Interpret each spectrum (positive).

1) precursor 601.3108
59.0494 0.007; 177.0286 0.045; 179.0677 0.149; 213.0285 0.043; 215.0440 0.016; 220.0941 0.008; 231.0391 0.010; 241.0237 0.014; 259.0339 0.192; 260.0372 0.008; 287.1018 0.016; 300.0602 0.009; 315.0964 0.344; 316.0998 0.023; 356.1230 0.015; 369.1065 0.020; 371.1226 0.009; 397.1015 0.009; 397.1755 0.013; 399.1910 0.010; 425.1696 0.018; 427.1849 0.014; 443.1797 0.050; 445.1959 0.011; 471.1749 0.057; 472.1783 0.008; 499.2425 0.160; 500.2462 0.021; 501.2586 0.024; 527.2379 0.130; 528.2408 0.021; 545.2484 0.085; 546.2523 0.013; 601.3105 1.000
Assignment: Ion C28H51NaO10P+, likely [M+Na]+ of C28H51O10P; structure open. Confidence 0.84. Elutes at 8.2 min.
Peak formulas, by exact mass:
- 177.0286 C4H11NaO4P+
- 179.0677 C8H12NaO3+
- 213.0285 C7H11NaO4P+
- 215.0440 C7H13NaO4P+
- 241.0237 C8H11NaO5P+
- 259.0339 C8H13NaO6P+
- 287.1018 C11H21NaO5P+
- 315.0964 C12H21NaO6P+
- 369.1065 C15H23NaO7P+
- 425.1696 C19H31NaO7P+
- 427.1849 C19H33NaO7P+
- 443.1797 C19H33NaO8P+
- 471.1749 C20H33NaO9P+
- 499.2425 C23H41NaO8P+
- 527.2379 C24H41NaO9P+ (C4H10O lost)
- 545.2484 C24H43NaO10P+ (C4H8 lost)
- 601.3105 C28H51NaO10P+ (precursor)

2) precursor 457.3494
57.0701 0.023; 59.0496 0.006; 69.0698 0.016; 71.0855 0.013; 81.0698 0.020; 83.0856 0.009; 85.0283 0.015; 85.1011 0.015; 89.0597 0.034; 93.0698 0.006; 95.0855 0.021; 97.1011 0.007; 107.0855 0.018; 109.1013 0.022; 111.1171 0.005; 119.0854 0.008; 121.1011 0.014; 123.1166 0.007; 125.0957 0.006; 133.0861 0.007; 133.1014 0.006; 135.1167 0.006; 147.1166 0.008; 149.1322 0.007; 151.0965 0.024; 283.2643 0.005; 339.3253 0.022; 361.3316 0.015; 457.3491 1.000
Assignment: Ion C24H50NaO6+, likely [M+Na]+ of C24H50O6; structure open. This ion alone may not settle the call. Confidence 0.80. Elutes at 8.2 min.
Peak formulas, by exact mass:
- 57.0701 C4H9+
- 59.0496 C3H7O+
- 69.0698 C5H9+
- 71.0855 C5H11+
- 81.0698 C6H9+
- 83.0856 C6H11+
- 85.0283 C4H5O2+
- 85.1011 C6H13+
- 93.0698 C7H9+
- 95.0855 C7H11+
- 97.1011 C7H13+
- 107.0855 C8H11+
- 109.1013 C8H13+
- 111.1171 C8H15+
- 119.0854 C9H11+
- 121.1011 C9H13+
- 123.1166 C9H15+
- 125.0957 C8H13O+
- 133.1014 C10H13+
- 135.1167 C10H15+
- 147.1166 C11H15+
- 149.1322 C11H17+
- 151.0965 C6H15O4+
- 339.3253 C22H43O2+
- 361.3316 C21H45O4+ (C3H5NaO2 lost)
- 457.3491 C24H50NaO6+ (precursor)

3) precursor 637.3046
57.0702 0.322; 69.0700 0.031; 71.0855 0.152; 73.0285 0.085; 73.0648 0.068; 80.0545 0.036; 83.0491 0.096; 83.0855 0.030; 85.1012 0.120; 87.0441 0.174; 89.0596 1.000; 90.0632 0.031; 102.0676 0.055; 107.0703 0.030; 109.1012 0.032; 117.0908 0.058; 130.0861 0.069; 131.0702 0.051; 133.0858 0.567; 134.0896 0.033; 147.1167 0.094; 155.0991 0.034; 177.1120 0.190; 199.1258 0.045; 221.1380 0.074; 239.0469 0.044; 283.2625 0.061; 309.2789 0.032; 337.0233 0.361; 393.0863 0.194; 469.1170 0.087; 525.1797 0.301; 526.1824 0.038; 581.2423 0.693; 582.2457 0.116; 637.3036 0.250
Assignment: Ion formula probably C33H51O8P2+. This ion alone may not settle the call. Confidence 0.64. Elutes at 8.3 min.
Peak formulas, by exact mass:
- 57.0702 C4H9+
- 71.0855 C5H11+
- 73.0285 C3H5O2+
- 73.0648 C4H9O+
- 83.0491 C5H7O+
- 85.1012 C6H13+
- 87.0441 C4H7O2+
- 117.0908 C6H13O2+
- 131.0702 C6H11O3+
- 147.1167 C11H15+
- 239.0469 C11H12O4P+
- 283.2625 C18H35O2+
- 337.0233 C11H15O8P2+
- 393.0863 C15H23O8P2+
- 469.1170 C21H27O8P2+
- 525.1797 C25H35O8P2+
- 581.2423 C29H43O8P2+ (C4H8 lost)
- 637.3036 C33H51O8P2+ (precursor)

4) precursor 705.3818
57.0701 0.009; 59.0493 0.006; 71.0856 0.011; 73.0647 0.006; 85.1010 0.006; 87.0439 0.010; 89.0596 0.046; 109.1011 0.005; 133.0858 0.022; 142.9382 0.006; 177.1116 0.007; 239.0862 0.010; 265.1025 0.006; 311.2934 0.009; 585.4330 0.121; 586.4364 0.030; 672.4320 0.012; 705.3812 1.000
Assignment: By mass alone: 133.0858 C6H13O3+, 89.0596 C4H9O2+, 87.0439 C4H7O2+, 71.0856 C5H11+, 59.0493 C3H7O+, 57.0701 C4H9+. Possible markers: 133.0858 (polyethylene glycol unit), 89.0596 (polyethylene glycol unit). Formula: undetermined. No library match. Elutes at 8.3 min.

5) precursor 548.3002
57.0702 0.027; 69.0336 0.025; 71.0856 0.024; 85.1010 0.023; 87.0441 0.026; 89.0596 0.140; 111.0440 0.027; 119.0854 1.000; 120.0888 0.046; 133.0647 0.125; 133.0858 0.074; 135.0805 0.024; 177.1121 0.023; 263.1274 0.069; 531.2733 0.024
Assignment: Tentative formulas, best first: C33H42NO6+, score 0.81. Assuming C33H42NO6+: fragments: 263.1274 C15H19O4+, 133.0647 C9H9O+, 119.0854 C9H11+. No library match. Elutes at 8.2 min.

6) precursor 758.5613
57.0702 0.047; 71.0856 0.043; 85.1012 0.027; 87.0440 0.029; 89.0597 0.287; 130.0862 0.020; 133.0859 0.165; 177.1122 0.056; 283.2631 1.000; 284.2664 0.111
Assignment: [M+NH4]+ of C38H76O13; a weak lead is CCCCCCCCCCCCCCCC(=O)OCCOCCOCCOCCOCCOCCOCCOCCOCCOCCOCCO or something close to it. Confidence 0.68. Elutes at 8.3 min.
Peak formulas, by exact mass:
- 57.0702 C4H9+
- 71.0856 C5H11+
- 89.0597 C4H9O2+
- 133.0859 C6H13O3+
- 177.1122 C8H17O4+
- 283.2631 C18H35O2+
Structure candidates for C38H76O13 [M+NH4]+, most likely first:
- 0.68 CCCCCCCCCCCCCCCC(=O)OCCOCCOCCOCCOCCOCCOCCOCCOCCOCCOCCO
- 0.32 something else

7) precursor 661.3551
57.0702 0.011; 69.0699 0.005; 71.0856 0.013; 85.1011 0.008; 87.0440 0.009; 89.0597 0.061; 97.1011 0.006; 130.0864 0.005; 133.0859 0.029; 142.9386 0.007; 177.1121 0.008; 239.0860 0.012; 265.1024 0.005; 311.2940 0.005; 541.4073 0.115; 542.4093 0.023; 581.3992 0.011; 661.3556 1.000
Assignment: By mass alone: 133.0859 C6H13O3+, 89.0597 C4H9O2+, 87.0440 C4H7O2+, 85.1011 C6H13+, 71.0856 C5H11+, 57.0702 C4H9+. Possible markers: 133.0859 (polyethylene glycol unit), 89.0597 (polyethylene glycol unit). Formula: undetermined. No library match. Elutes at 8.3 min.

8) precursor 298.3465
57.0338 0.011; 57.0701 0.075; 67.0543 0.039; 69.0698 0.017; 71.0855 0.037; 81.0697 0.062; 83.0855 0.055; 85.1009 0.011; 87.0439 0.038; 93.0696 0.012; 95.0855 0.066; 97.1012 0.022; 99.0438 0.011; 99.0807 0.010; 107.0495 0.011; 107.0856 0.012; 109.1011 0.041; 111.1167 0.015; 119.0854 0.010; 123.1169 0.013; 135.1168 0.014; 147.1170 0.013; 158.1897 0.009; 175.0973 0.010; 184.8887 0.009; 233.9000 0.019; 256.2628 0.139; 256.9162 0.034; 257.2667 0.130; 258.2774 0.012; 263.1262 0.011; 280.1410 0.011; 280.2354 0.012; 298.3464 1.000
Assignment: Ion formula probably C20H44N+. This spectrum alone may not be enough to confirm it. Elutes at 8.3 min.

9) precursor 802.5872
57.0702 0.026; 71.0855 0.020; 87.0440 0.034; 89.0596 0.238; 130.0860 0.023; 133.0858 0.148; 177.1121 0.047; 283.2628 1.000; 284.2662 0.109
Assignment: [M+NH4]+ of C40H80O14; probably CCCCCCCCCCCCCCCC(=O)OCCOCCOCCOCCOCCOCCOCCOCCOCCOCCOCCOCCO or a near isomer. Class: Fatty Acyls. Confidence 0.72. Elutes at 8.3 min.
Peak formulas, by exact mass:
- 89.0596 C4H9O2+
- 133.0858 C6H13O3+
- 177.1121 C8H17O4+
- 283.2628 C18H35O2+
Structure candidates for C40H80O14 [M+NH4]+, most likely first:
- 0.72 CCCCCCCCCCCCCCCC(=O)OCCOCCOCCOCCOCCOCCOCCOCCOCCOCCOCCOCCO
- 0.28 something else

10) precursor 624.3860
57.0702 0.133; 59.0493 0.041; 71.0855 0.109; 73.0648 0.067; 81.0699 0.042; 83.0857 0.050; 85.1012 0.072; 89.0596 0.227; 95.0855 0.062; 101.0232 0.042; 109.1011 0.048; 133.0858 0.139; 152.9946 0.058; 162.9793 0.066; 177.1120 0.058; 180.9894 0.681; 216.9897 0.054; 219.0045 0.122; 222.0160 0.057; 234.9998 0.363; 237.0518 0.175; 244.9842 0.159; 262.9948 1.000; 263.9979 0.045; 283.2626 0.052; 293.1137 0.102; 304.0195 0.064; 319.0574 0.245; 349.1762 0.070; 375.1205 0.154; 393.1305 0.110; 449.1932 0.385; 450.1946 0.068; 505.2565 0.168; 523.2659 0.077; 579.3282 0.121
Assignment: Ion formula probably C30H59NO10P+. Confidence 0.67. Elutes at 8.3 min.
Peak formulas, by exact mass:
- 57.0702 C4H9+
- 59.0493 C3H7O+
- 71.0855 C5H11+
- 73.0648 C4H9O+
- 81.0699 C6H9+
- 83.0857 C6H11+
- 85.1012 C6H13+
- 89.0596 C4H9O2+
- 95.0855 C7H11+
- 101.0232 C4H5O3+
- 109.1011 C8H13+
- 133.0858 C6H13O3+
- 152.9946 C3H6O5P+
- 162.9793 C4H4O5P+
- 177.1120 C8H17O4+
- 180.9894 C4H6O6P+
- 216.9897 C7H6O6P+
- 219.0045 C7H8O6P+
- 222.0160 C6H9NO6P+
- 234.9998 C7H8O7P+
- 237.0518 C8H14O6P+
- 244.9842 C8H6O7P+
- 262.9948 C8H8O8P+
- 283.2626 C18H35O2+
- 293.1137 C12H22O6P+
- 319.0574 C12H16O8P+
- 349.1762 C16H30O6P+
- 523.2659 C24H44O10P+
- 579.3282 C28H52O10P+ (C2H7N lost)

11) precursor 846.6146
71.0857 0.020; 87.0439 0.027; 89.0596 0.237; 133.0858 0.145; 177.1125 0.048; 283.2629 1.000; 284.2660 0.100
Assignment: [M+NH4]+ of C42H84O15; probably CCCCCCCCCCCCCCCC(=O)OCCOCCOCCOCCOCCOCCOCCOCCOCCOCCOCCOCCOCCO or a near isomer. Class: Fatty Acyls. Confidence 0.74. Elutes at 8.2 min.
Peak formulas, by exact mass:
- 89.0596 C4H9O2+
- 133.0858 C6H13O3+
- 177.1125 C8H17O4+
- 283.2629 C18H35O2+
Structure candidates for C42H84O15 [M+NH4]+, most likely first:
- 0.74 CCCCCCCCCCCCCCCC(=O)OCCOCCOCCOCCOCCOCCOCCOCCOCCOCCOCCOCCOCCO
- 0.26 something else

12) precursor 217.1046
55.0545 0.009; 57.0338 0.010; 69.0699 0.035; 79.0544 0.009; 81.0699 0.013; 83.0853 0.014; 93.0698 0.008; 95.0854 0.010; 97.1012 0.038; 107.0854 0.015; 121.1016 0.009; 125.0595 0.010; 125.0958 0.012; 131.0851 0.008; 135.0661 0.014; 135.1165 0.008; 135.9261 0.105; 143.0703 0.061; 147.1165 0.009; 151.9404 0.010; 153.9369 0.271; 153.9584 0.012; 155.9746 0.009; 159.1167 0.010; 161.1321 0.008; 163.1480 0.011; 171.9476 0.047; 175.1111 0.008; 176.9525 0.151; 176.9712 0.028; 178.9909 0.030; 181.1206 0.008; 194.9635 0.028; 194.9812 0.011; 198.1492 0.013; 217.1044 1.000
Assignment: Ion formula probably C8H18NaO5+. Elutes at 8.3 min.

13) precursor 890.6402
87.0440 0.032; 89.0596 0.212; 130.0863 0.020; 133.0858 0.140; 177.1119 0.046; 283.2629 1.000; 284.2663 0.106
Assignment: [M+NH4]+ of C44H88O16; probably CCCCCCCCCCCCCCCC(=O)OCCOCCOCCOCCOCCOCCOCCOCCOCCOCCOCCOCCOCCOCCO or a near isomer. Confidence 0.73. Elutes at 8.2 min.
Peak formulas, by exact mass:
- 89.0596 C4H9O2+
- 133.0858 C6H13O3+
- 177.1119 C8H17O4+
- 283.2629 C18H35O2+
Structure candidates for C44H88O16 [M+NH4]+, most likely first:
- 0.73 CCCCCCCCCCCCCCCC(=O)OCCOCCOCCOCCOCCOCCOCCOCCOCCOCCOCCOCCOCCOCCO
- 0.27 something else

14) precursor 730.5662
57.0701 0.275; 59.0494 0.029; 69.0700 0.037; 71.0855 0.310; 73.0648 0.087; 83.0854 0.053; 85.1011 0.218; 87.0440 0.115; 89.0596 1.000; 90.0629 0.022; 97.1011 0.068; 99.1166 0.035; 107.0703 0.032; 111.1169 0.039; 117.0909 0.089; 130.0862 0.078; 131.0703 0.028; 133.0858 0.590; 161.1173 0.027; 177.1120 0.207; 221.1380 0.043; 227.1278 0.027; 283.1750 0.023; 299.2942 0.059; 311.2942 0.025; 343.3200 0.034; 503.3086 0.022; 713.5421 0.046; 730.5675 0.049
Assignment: Ion formula probably C37H80NO12+. Confidence 0.58. Elutes at 8.3 min.
Peak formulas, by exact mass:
- 57.0701 C4H9+
- 71.0855 C5H11+
- 73.0648 C4H9O+
- 83.0854 C6H11+
- 85.1011 C6H13+
- 87.0440 C4H7O2+
- 89.0596 C4H9O2+
- 97.1011 C7H13+
- 117.0909 C6H13O2+
- 133.0858 C6H13O3+
- 177.1120 C8H17O4+
- 221.1380 C10H21O5+
- 299.2942 C19H39O2+
- 713.5421 C37H77O12+ (NH3 lost)
- 730.5675 C37H80NO12+ (precursor)
Structure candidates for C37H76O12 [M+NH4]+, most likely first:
- 0.50 CCCCCCCCCCCCCCCOCCOCCOCCOCCOCCOCCOCCOCCOCCOCCOCCO
- 0.50 something else

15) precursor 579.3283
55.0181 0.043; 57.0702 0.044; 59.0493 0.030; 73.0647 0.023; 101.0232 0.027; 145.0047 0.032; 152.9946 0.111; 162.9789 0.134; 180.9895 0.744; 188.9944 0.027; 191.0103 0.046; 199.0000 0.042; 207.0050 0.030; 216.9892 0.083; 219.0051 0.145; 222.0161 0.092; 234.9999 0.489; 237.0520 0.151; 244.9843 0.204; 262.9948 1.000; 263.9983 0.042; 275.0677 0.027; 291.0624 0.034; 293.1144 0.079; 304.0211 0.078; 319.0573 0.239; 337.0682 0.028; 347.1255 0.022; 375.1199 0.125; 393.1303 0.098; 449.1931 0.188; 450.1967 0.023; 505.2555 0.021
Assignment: Ion formula probably C28H52O10P+. Confidence 0.67. Elutes at 8.2 min.
Peak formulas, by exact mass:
- 55.0181 C3H3O+
- 57.0702 C4H9+
- 152.9946 C3H6O5P+
- 162.9789 C4H4O5P+
- 180.9895 C4H6O6P+
- 191.0103 C6H8O5P+
- 199.0000 C4H8O7P+
- 216.9892 C7H6O6P+
- 219.0051 C7H8O6P+
- 234.9999 C7H8O7P+
- 237.0520 C8H14O6P+
- 244.9843 C8H6O7P+
- 262.9948 C8H8O8P+
- 293.1144 C12H22O6P+
- 393.1303 C16H26O9P+
- 449.1931 C20H34O9P+

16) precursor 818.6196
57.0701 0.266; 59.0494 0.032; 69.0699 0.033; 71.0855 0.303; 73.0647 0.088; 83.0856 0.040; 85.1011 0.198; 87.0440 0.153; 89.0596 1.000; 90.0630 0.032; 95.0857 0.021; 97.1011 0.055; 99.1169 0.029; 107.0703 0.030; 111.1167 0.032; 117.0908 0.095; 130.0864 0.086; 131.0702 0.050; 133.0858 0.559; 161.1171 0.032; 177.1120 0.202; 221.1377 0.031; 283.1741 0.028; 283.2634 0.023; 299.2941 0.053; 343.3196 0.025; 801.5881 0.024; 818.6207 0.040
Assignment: [M+NH4]+ of C41H84O14; a weak lead is CCCCCCCCCCCCCCCOCCOCCOCCOCCOCCOCCOCCOCCOCCOCCOCCOCCOCCO or something close to it. Class: Organooxygen compounds. Confidence 0.51. Elutes at 8.2 min.
Peak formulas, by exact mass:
- 57.0701 C4H9+
- 71.0855 C5H11+
- 73.0647 C4H9O+
- 85.1011 C6H13+
- 87.0440 C4H7O2+
- 89.0596 C4H9O2+
- 97.1011 C7H13+
- 117.0908 C6H13O2+
- 131.0702 C6H11O3+
- 133.0858 C6H13O3+
- 177.1120 C8H17O4+
- 299.2941 C19H39O2+
- 818.6207 C41H88NO14+ (precursor)
Structure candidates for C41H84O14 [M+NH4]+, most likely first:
- 0.51 CCCCCCCCCCCCCCCOCCOCCOCCOCCOCCOCCOCCOCCOCCOCCOCCOCCOCCO
- 0.49 something else

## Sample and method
Source given for the study: built environment
Instrument: Q Exactive
Material: metal surface swab
Method: C18 positive ESI Q Exactive Plus
Extract: 50% ethanol
Surface location: door_handle_labOrOffice
Setting: office building
Study: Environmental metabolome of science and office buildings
